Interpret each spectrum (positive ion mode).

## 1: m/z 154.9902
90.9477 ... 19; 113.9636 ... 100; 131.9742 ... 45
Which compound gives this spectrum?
Likely inorganic or metal-containing ion. Estimated probability 0.80. Retention time: 2.1 min.

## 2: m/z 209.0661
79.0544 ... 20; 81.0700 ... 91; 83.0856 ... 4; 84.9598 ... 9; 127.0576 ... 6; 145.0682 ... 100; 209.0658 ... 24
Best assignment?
Likely formula C8H16O2S2 ([M+H]+, ion C8H17O2S2+). Estimated probability 0.73. Retention time: 0.6 min.
Fragment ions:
- 79.0544: C6H7+
- 81.0700: C6H9+
- 83.0856: C6H11+
- 127.0576: C7H11S+ (CH6O2S lost)
- 145.0682: C7H13OS+ (CH4OS lost)
- 209.0658: precursor

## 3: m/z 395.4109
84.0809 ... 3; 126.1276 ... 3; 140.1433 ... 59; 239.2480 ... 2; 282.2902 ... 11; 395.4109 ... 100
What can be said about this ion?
Likely HALS: 61260-55-7, CC1(C)CC(NCCCCCCNC2CC(C)(C)NC(C)(C)C2)CC(C)(C)N1 (C24H50N4, [M+H]+). Estimated probability 0.74. Retention time: 2.3 min.
Fragment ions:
- 84.0809: C5H10N+ tetrahydropyridinium (piperidine type)
- 126.1276: C8H16N+
- 140.1433: C9H18N+ (piece *C1CC(C)(C)NC(C)(C)C1)
- 239.2480: C15H31N2+ (piece *CCCCCCNC1CC(C)(C)NC(C)(C)C1)
- 282.2902: C17H36N3+
- 395.4109: precursor
Possible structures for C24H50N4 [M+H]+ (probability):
- HALS: 61260-55-7, CC1(C)CC(NCCCCCCNC2CC(C)(C)NC(C)(C)C2)CC(C)(C)N1 0.74
- CC1NC(C)(C)CC(NCCCCCCNC2CC(C)(C)NC(C)C2C)C1C 0.05
- other 0.21

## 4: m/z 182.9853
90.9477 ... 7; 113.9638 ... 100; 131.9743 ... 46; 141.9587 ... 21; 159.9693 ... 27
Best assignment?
Likely inorganic or metal-containing ion. Estimated probability 0.80. Retention time: 1.6 min.

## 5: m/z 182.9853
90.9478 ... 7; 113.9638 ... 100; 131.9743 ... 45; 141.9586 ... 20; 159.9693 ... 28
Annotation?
Likely inorganic or metal-containing ion. Estimated probability 0.80. Retention time: 1.1 min.

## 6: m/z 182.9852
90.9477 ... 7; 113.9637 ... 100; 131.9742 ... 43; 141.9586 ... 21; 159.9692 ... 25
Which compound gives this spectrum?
Likely inorganic or metal-containing ion. Estimated probability 0.80. Retention time: 0.7 min.

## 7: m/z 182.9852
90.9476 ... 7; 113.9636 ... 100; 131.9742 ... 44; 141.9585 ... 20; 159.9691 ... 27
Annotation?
Likely inorganic or metal-containing ion. Estimated probability 0.80. Retention time: 1.9 min.

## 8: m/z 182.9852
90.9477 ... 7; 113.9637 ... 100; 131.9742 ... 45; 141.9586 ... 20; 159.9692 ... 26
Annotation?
Likely inorganic or metal-containing ion. Estimated probability 0.80. Retention time: 1.9 min.

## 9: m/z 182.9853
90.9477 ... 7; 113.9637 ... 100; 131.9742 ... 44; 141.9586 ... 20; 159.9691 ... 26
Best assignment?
Likely inorganic or metal-containing ion. Estimated probability 0.80. Retention time: 2.3 min.

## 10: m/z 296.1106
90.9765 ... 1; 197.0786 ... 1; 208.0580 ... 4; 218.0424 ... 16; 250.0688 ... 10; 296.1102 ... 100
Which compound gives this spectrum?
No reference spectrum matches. Ranked ion formulas (unconfirmed): C12H19NNaO6+ 0.18. Neutral losses: C2H6O to 250.0688. Retention time: 1.9 min.

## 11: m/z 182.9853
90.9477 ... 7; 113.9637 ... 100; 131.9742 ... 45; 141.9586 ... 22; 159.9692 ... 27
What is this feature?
Likely inorganic or metal-containing ion. Estimated probability 0.80. Retention time: 0.6 min.

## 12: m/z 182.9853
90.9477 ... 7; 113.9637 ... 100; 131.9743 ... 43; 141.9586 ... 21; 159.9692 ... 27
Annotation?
Likely inorganic or metal-containing ion. Estimated probability 0.80. Retention time: 0.5 min.

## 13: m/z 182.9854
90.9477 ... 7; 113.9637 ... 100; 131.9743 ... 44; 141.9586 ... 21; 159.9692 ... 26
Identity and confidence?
Likely inorganic or metal-containing ion. Estimated probability 0.80. Retention time: 0.8 min.

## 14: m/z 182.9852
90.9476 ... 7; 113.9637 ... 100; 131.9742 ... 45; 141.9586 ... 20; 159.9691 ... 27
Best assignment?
Likely inorganic or metal-containing ion. Estimated probability 0.80. Retention time: 2.0 min.

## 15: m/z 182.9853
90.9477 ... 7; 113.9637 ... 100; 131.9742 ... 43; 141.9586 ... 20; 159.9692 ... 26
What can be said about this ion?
Likely inorganic or metal-containing ion. Estimated probability 0.80. Retention time: 0.4 min.

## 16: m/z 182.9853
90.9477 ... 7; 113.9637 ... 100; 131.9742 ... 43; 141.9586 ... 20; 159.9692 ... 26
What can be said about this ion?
Likely inorganic or metal-containing ion. Estimated probability 0.80. Retention time: 1.3 min.

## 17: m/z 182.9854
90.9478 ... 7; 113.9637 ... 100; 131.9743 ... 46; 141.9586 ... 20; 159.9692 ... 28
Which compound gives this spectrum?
Likely inorganic or metal-containing ion. Estimated probability 0.80. Retention time: 1.3 min.

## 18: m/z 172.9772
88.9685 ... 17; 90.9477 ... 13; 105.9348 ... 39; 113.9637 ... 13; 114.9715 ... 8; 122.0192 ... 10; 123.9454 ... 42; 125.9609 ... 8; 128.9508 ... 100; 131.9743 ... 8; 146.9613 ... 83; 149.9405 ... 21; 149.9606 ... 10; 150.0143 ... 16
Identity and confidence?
Likely inorganic or metal-containing ion. Estimated probability 0.80. Retention time: 0.3 min.

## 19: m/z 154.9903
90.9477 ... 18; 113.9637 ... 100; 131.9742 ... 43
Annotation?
Likely inorganic or metal-containing ion. Estimated probability 0.80. Retention time: 2.1 min.

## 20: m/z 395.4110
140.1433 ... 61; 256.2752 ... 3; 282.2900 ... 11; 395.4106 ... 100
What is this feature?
Likely HALS: 61260-55-7, CC1(C)CC(NCCCCCCNC2CC(C)(C)NC(C)(C)C2)CC(C)(C)N1 (C24H50N4, [M+H]+). Estimated probability 0.74. Retention time: 2.2 min.
Fragment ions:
- 140.1433: C9H18N+ (piece *C1CC(C)(C)NC(C)(C)C1)
- 256.2752: C15H34N3+ (piece *NCCCCCCNC1CC(C)(C)NC(C)(C)C1)
- 282.2900: C17H36N3+
- 395.4106: precursor
Possible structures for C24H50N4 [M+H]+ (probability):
- HALS: 61260-55-7, CC1(C)CC(NCCCCCCNC2CC(C)(C)NC(C)(C)C2)CC(C)(C)N1 0.74
- CC1NC(C)(C)CC(NCCCCCCNC2CC(C)(C)NC(C)C2C)C1C 0.05
- other 0.21

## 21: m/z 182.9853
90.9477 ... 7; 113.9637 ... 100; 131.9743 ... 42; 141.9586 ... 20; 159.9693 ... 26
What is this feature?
Likely inorganic or metal-containing ion. Estimated probability 0.80. Retention time: 2.2 min.

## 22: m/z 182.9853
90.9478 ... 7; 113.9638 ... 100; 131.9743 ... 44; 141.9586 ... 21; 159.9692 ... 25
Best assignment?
Likely inorganic or metal-containing ion. Estimated probability 0.80. Retention time: 1.2 min.

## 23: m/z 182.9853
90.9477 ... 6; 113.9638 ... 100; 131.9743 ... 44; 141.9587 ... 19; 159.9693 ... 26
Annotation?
Likely inorganic or metal-containing ion. Estimated probability 0.80. Retention time: 1.0 min.

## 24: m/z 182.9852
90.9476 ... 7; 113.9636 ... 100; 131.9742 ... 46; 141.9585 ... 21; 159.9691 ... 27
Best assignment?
Likely inorganic or metal-containing ion. Estimated probability 0.80. Retention time: 1.8 min.

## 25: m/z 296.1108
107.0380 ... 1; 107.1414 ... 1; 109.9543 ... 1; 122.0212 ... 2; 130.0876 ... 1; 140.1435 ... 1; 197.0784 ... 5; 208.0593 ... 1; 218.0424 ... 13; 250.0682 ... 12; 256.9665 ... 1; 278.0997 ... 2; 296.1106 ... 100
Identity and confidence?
Likely formula C12H19NO6 ([M+Na]+, ion C12H19NNaO6+). A better scan would help confirm this. Estimated probability 0.89. Retention time: 2.2 min.
Fragment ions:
- 122.0212: C4H5NNaO2+
- 140.1435: C9H18N+
- 197.0784: C8H14NaO4+ (C4H5NO2 lost)
- 250.0682: C10H13NNaO5+ (C2H6O lost)
- 278.0997: C12H17NNaO5+ (H2O lost)
- 296.1106: precursor

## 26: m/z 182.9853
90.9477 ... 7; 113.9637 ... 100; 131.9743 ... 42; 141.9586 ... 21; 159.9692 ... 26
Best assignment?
Likely inorganic or metal-containing ion. Estimated probability 0.80. Retention time: 1.7 min.

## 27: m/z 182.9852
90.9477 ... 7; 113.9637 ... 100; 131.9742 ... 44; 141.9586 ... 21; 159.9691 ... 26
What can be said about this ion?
Likely inorganic or metal-containing ion. Estimated probability 0.80. Retention time: 0.9 min.

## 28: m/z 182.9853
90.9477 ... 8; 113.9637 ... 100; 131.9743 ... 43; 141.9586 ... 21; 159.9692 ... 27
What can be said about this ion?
Likely inorganic or metal-containing ion. Estimated probability 0.80. Retention time: 1.4 min.

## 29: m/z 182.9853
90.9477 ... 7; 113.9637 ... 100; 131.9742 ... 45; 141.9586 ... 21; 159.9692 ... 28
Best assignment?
Likely inorganic or metal-containing ion. Estimated probability 0.80. Retention time: 0.8 min.

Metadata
Organism: Tunicata
Mass spectrometer: Q Exactive
Preparation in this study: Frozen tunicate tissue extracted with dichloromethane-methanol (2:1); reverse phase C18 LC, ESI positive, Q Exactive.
Sample: method: C18 reverse phase, ESI positive, Q Exactive; material: tunicate tissue; extract: dichloromethane-methanol (2:1)
Data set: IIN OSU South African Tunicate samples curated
